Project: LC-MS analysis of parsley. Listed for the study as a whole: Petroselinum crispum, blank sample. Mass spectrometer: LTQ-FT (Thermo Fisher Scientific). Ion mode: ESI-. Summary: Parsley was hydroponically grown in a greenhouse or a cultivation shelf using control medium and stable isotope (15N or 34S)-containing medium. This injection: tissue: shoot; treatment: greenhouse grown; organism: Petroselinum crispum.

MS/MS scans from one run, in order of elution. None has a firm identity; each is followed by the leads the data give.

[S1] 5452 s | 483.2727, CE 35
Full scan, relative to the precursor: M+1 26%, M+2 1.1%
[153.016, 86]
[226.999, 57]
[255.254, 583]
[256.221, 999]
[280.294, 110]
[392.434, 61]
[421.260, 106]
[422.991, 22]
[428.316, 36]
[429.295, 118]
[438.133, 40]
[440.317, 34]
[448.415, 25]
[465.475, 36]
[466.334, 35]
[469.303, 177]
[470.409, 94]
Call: Ion formula probably C22H44O9P-. A better scan would help confirm this.

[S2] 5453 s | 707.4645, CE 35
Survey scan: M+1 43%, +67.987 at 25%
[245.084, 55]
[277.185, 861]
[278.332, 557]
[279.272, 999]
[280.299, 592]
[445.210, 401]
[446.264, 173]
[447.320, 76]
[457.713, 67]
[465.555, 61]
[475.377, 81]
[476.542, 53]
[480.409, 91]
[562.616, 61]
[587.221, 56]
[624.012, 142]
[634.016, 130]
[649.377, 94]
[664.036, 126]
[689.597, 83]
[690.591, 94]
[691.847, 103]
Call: Ion formula probably C38H69NaO8P-. This ion alone may not settle the call. Some main peaks are unassigned, so the spectrum may be mixed.

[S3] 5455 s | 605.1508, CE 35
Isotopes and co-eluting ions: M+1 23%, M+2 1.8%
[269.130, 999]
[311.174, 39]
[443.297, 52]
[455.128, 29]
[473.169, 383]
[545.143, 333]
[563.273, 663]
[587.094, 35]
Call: Ion formula probably C28H29O15-. A better scan would help confirm this. Some main peaks are unassigned, so the spectrum may be mixed.

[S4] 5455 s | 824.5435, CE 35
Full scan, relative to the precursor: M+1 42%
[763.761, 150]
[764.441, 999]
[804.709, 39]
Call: Ion formula probably C45H79NO10P-. A better scan would help confirm this. Some main peaks are unassigned, so the spectrum may be mixed.

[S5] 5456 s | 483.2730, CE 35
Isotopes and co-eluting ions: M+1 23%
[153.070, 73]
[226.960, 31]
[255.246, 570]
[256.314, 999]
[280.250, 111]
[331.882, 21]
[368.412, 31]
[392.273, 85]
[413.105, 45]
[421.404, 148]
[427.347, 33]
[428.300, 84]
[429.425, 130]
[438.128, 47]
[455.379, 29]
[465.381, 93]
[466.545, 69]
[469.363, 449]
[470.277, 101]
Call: Ion formula probably C22H44O9P-. A better scan would help confirm this. Some main peaks are unassigned, so the spectrum may be mixed.

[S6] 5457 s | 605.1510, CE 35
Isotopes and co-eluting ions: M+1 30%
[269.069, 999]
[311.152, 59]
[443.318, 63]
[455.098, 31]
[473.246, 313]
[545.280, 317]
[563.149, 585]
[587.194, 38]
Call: Ion formula probably C28H29O15-. A better scan would help confirm this. Some main peaks are unassigned, so the spectrum may be mixed.

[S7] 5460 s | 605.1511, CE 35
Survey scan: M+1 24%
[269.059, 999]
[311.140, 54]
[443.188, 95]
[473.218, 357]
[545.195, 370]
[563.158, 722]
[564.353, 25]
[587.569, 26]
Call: Ion formula probably C28H29O15-. A better scan would help confirm this. Some main peaks are unassigned, so the spectrum may be mixed.

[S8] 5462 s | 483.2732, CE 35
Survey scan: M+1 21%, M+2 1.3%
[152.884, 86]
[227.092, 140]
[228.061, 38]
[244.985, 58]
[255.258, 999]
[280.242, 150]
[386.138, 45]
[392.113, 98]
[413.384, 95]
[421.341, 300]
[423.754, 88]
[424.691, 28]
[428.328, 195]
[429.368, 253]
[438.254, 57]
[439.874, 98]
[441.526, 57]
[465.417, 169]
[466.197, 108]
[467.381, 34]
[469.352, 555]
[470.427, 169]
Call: Ion formula probably C22H44O9P-. A better scan would help confirm this. Some main peaks are unassigned, so the spectrum may be mixed.

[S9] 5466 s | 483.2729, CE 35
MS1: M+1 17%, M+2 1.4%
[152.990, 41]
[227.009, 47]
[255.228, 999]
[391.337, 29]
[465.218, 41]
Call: Ion formula probably C22H44O9P-. Some main peaks are unassigned, so the spectrum may be mixed.

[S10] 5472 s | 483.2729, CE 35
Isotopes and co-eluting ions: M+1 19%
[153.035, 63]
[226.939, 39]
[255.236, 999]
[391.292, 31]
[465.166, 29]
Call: Ion formula probably C22H44O9P-. A better scan would help confirm this. Some main peaks are unassigned, so the spectrum may be mixed.

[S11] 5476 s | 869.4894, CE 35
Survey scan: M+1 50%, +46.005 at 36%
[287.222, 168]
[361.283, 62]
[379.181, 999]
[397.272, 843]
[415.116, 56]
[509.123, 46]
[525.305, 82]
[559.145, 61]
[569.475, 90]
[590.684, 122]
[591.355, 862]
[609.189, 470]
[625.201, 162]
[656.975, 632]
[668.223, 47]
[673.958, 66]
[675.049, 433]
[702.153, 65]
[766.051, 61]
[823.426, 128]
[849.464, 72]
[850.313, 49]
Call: Ion formula probably C45H73O16-. A better scan would help confirm this. Some main peaks are unassigned, so the spectrum may be mixed.

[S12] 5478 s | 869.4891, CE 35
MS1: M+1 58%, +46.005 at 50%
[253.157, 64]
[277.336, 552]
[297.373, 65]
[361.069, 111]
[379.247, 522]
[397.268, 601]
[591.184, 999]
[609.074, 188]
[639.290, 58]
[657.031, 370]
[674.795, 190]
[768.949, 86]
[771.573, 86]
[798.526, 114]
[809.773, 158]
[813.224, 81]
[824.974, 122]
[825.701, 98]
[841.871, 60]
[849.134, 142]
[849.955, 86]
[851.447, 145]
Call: Ion formula probably C45H73O16-. A better scan would help confirm this. Some main peaks are unassigned, so the spectrum may be mixed.

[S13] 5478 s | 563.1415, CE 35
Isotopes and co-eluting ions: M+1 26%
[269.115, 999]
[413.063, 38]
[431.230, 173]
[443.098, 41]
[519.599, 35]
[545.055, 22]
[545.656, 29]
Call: Ion formula probably C26H27O14-. A better scan would help confirm this. Some main peaks are unassigned, so the spectrum may be mixed.

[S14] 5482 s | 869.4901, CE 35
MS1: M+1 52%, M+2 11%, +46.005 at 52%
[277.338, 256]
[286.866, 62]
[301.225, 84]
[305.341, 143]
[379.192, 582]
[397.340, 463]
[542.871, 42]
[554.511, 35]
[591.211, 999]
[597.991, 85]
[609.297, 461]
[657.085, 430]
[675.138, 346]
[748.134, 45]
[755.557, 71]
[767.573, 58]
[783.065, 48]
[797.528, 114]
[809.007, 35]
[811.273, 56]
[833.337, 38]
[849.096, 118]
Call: Ion formula probably C45H73O16-. A better scan would help confirm this. Some main peaks are unassigned, so the spectrum may be mixed.

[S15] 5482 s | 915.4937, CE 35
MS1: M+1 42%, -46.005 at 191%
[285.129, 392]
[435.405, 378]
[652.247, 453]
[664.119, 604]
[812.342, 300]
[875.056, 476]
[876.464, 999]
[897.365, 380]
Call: Ion formula probably C46H75O18-. This ion alone may not settle the call. Some main peaks are unassigned, so the spectrum may be mixed.

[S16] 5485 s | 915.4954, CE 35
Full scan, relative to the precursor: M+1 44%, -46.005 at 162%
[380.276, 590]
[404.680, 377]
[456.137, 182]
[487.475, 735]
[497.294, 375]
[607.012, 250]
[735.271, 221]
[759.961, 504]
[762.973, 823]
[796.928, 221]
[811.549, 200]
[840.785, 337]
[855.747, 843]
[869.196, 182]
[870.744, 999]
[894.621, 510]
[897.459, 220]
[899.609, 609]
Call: Ion formula probably C46H75O18-. This ion alone may not settle the call. Some main peaks are unassigned, so the spectrum may be mixed.

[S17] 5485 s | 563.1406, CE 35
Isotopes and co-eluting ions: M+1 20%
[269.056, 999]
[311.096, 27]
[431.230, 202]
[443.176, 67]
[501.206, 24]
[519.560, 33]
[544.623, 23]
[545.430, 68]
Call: Ion formula probably C26H27O14-. A better scan would help confirm this. Some main peaks are unassigned, so the spectrum may be mixed.

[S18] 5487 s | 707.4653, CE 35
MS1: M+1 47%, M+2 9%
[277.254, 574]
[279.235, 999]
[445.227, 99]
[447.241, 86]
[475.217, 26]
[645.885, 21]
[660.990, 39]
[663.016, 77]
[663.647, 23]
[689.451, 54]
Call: Ion formula probably C40H68O8P-.

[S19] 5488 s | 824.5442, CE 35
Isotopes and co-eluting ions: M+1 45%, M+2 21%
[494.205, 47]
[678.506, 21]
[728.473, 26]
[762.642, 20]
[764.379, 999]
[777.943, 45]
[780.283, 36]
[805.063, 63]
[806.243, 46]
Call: Ion formula probably C45H79NO10P-. Some main peaks are unassigned, so the spectrum may be mixed.

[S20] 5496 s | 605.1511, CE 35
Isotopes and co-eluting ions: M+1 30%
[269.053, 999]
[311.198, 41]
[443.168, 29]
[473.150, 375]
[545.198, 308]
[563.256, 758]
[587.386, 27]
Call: Ion formula probably C28H29O15-. A better scan would help confirm this.

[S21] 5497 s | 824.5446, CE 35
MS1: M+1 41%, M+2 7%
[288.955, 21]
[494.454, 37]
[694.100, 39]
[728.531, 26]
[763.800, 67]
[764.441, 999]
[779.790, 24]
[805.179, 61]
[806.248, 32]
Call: Ion formula probably C45H79NO10P-. Some main peaks are unassigned, so the spectrum may be mixed.

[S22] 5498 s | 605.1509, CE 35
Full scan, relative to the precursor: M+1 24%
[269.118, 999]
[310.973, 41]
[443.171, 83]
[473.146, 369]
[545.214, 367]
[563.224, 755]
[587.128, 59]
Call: Ion formula probably C28H29O15-. A better scan would help confirm this. (p = 0.83).
Peak assignments: 269.118 C17H17O3-; 443.171 C24H27O8-; 473.146 C24H25O10-
